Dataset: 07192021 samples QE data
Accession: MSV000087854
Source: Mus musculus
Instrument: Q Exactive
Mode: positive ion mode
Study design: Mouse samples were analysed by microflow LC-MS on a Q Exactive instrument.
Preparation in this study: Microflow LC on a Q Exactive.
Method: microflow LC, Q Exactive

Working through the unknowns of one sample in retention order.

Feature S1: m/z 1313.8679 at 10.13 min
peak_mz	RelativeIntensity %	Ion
527.2992	17.4
489.2513	16.0
471.2365	19.0
433.1876	16.6	C23H29O8+
415.1763	31.7	C23H27O7+
323.1858	91.4	C18H27O5+
267.1232	100.0	C14H19O5+
163.1121	20.9	C11H15O+
107.0494	7.9	C7H7O+ hydroxybenzyl
83.0494	11.9	C5H7O+
ID: [2M+H]+ of C39H60O8, probably CC(C)(C)c1cc(CCC(=O)OCC(CO)(CO)COC(=O)CCc2cc(C(C)(C)C)c(O)c(C(C)(C)C)c2)cc(C(C)(C)C)c1O. Likely class: Benzene and substituted derivatives. This ion alone may not settle the call.

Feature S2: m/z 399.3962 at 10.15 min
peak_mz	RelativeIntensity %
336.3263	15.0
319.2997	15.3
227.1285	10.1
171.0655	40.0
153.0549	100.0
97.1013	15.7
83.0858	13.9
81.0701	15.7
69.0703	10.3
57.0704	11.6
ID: Low-mass fragments fit 171.0655 C8H11O4+, 153.0549 C8H9O3+, 97.1013 C7H13+, 83.0858 C6H11+, 81.0701 C6H9+, 69.0703 C5H9+, 57.0704 C4H9+.

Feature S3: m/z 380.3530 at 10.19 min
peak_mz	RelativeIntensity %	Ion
380.3539	23.6	C24H46NO2+ (precursor)
363.3263	100.0	C24H43O2+ (loss of NH3)
123.1170	34.7	C9H15+
109.1013	46.5	C8H13+
97.1012	26.0	C7H13+
95.0857	77.2	C7H11+
83.0857	24.0	C6H11+
81.0701	70.7	C6H9+
69.0704	20.8	C5H9+
67.0547	40.6	C5H7+
ID: Likely formula C24H42O2 ([M+NH4]+, ion C24H46NO2+).

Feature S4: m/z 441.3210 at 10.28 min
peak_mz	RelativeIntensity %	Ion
199.0602	21.3	C9H11O5+
181.0497	100.0	C9H9O4+
155.0705	5.8	C8H11O3+
153.0549	11.7	C8H9O3+
137.0599	6.5	C8H9O2+
109.0650	63.3	C7H9O+
81.0701	5.5	C6H9+
79.0545	5.7	C6H7+
71.0859	14.6	C5H11+
57.0704	11.1	C4H9+
ID: Tentative composition C25H45O6+.
Candidates for C25H44O6 [M+H]+, with the chance of each: 3,4-bis(2-ethylhexoxycarbonyl)cyclohexane-1-carboxylic acid, CCCCC(CC)COC(=O)C1CCC(C(=O)O)CC1C(=O)OCC(CC)CCCC 0.09 | 3,5-bis(2-ethylhexoxycarbonyl)cyclohexane-1-carboxylic acid, CCCCC(CC)COC(=O)C1CC(C(=O)O)CC(C(=O)OCC(CC)CCCC)C1 0.05 | 2,5-bis(2-ethylhexoxycarbonyl)cyclohexane-1-carboxylic acid, CCCCC(CC)COC(=O)C1CCC(C(=O)OCC(CC)CCCC)C(C(=O)O)C1 0.05 | CC(C)CCCCCOC(=O)C1CCC(C(=O)O)CC1C(=O)OCCCCCC(C)C 0.04 | 3,4-bis(octoxycarbonyl)cyclohexane-1-carboxylic acid, CCCCCCCCOC(=O)C1CCC(C(=O)O)CC1C(=O)OCCCCCCCC 0.03 | not listed 0.74

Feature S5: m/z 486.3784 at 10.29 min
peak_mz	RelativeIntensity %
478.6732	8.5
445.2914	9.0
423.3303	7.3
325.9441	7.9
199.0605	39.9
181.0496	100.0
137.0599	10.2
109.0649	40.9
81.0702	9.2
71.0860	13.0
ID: Low-mass fragments fit 109.0649 C7H9O+, 81.0702 C6H9+, 71.0860 C5H11+.

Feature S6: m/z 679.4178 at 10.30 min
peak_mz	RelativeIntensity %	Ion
679.4190	100.0	C39H60NaO8+ (precursor)
471.7826	4.8
309.2780	13.9
233.1771	5.6
219.1747	22.9	C15H23O+
117.0913	5.2	C6H13O2+
59.0497	17.6	C3H7O+
56.9511	3.6
ID: Tentative composition C39H60NaO8+. A better scan would help confirm this.
Candidates for C39H60O8 [M+Na]+, with the chance of each: CC(C)(C)c1cc(CCC(=O)OCC(CO)(CO)COC(=O)CCc2cc(C(C)(C)C)c(O)c(C(C)(C)C)c2)cc(C(C)(C)C)c1O 0.24 | not listed 0.76

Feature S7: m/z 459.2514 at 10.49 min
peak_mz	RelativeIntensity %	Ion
361.2745	27.8	C23H37O3+ (loss of H3PO4)
287.2374	100.0	C20H31O+
269.2274	57.5	C20H29+
203.1798	39.6	C15H23+
189.1643	28.7	C14H21+
173.0215	28.7	C3H10O6P+
133.1012	31.6	C10H13+
121.1013	22.0	C9H13+
119.0859	27.5	C9H11+
98.9842	63.5	H4O4P+
ID: A weak lead: LPA 20:4, C23H39O7P, [M+H]+.

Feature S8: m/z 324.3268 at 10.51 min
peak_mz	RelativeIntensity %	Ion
324.3265	100.0	C21H42NO+ (precursor)
307.3008	32.4	C21H39O+ (loss of NH3)
121.1013	28.0	C9H13+
111.1170	28.0	C8H15+
97.1014	43.7	C7H13+
95.0857	24.8	C7H11+
83.0858	52.1	C6H11+
81.0702	29.6	C6H9+
69.0703	38.9	C5H9+
57.0704	42.1	C4H9+
ID: Probably FA 21:1 amide, C21H41NO, as [M+H]+.

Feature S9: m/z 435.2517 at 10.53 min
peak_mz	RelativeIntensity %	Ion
337.2742	90.8	C21H37O3+ (loss of H3PO4)
263.2374	90.6	C18H31O+
245.2263	30.4	C18H29+
155.0106	100.0	C3H8O5P+
121.1014	20.0	C9H13+
109.1015	32.5	C8H13+
98.9843	56.9	H4O4P+
95.0856	63.4	C7H11+
81.0701	56.2	C6H9+
67.0546	25.5	C5H7+
ID: A weak lead: LPA 18:2, C21H39O7P, [M+H]+.

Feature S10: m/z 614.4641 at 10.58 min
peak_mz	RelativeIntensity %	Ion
327.1454	13.8	C16H23O7+
309.1338	23.4	C16H21O6+
271.0811	11.3	C12H15O7+
253.0710	100.0	C12H13O6+
235.0602	15.1	C12H11O5+
209.0813	33.2	C11H13O4+
207.0657	19.8	C11H11O4+
181.0496	57.9	C9H9O4+
163.0752	27.0	C10H11O2+
153.0553	9.4	C8H9O3+
ID: Tentative composition C34H64NO8+.
Candidates for C34H60O8 [M+NH4]+, with the chance of each: CCCCC(CC)COC(=O)C1CC(C(=O)OCC(CC)CCCC)C(C(=O)OCC(CC)CCCC)CC1C(=O)O 0.07 | 4,5-bis(dodecoxycarbonyl)cyclohexane-1,2-dicarboxylic acid, CCCCCCCCCCCCOC(=O)C1CC(C(=O)O)C(C(=O)O)CC1C(=O)OCCCCCCCCCCCC 0.04 | CC(C)CCCOC(=O)C1CC(C(=O)OCCCC(C)C)C(C(=O)OCCCC(C)C)CC1C(=O)OCCCC(C)C 0.03 | CC(C)CCCCCCCCCOC(=O)C1CC(C(=O)O)C(C(=O)O)CC1C(=O)OCCCCCCCCCC(C)C 0.03 | not listed 0.83

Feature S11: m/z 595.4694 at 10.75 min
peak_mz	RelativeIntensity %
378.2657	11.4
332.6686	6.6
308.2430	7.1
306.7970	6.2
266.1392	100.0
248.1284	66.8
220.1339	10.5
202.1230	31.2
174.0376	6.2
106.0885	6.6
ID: Ranked ion formulas (unconfirmed): C34H63N2O6+ (63% of fragment height).

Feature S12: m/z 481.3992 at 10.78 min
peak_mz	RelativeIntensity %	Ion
240.1235	47.9	C12H18NO4+
222.1129	100.0	C12H16NO3+
212.1284	6.0	C11H18NO3+
194.1178	53.4	C11H16NO2+
176.1071	14.1	C11H14NO+
167.1071	7.7	C10H15O2+
166.1228	11.9	C10H16NO+
121.1015	8.1	C9H13+
71.0859	19.3	C5H11+
57.0705	11.5	C4H9+
ID: Likely formula C28H49NO4 ([M+NH4]+, ion C28H53N2O4+).

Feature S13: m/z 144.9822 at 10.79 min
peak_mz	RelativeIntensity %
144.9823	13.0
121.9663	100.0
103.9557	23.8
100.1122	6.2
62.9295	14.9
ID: Likely inorganic or metal-containing ion.

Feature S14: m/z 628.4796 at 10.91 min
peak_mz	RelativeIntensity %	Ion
358.4380	7.0
309.7100	6.8
299.1491	8.7	C15H23O6+
281.1393	29.9	C15H21O5+
225.0763	100.0	C11H13O5+
207.0655	13.9	C11H11O4+
206.7782	6.2
197.0806	13.7	C10H13O4+
179.0702	14.6	C10H11O3+
151.0755	9.9	C9H11O2+
ID: Likely formula C35H62O8 ([M+NH4]+, ion C35H66NO8+).

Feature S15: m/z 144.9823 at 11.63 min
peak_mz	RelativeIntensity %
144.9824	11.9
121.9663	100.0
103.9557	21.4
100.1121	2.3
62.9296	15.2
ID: Likely inorganic or metal-containing ion.

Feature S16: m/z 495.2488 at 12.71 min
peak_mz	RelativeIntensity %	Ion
495.2488	100.0	C24H41NaO7P+ (precursor)
410.2468	6.1
401.2680	7.1	C23H38NaO4+ (loss of CH3O3P)
383.2547	12.3
134.9818	53.6	CH5NaO4P+
129.0555	4.8	C6H9O3+
115.0727	4.7
95.0858	8.0	C7H11+
93.0700	8.4	C7H9+
67.0547	5.0	C5H7+
ID: Likely formula C24H41O7P ([M+Na]+, ion C24H41NaO7P+). Likely class: Glycerophospholipids. A better scan would help confirm this.
Candidates for C24H41O7P [M+Na]+, with the chance of each: CCCCCC=CCC=CCC=CCC=CCCCC(=O)OCC(O)COP(=O)(O)OC (in silico) 0.15 | CCCCCC=CCC=CCC=CCC=CCCCC(=O)OC(CO)COP(=O)(O)OC (in silico) 0.04 | not listed 0.81

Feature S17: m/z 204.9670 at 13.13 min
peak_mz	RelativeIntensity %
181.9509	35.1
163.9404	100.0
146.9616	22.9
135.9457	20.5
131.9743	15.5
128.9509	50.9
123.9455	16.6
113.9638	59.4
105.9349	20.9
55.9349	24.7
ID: Likely inorganic or metal-containing ion.

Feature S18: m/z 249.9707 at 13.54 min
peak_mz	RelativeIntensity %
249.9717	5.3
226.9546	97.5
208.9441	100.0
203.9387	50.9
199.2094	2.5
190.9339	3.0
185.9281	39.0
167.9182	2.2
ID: Likely inorganic or metal-containing ion.
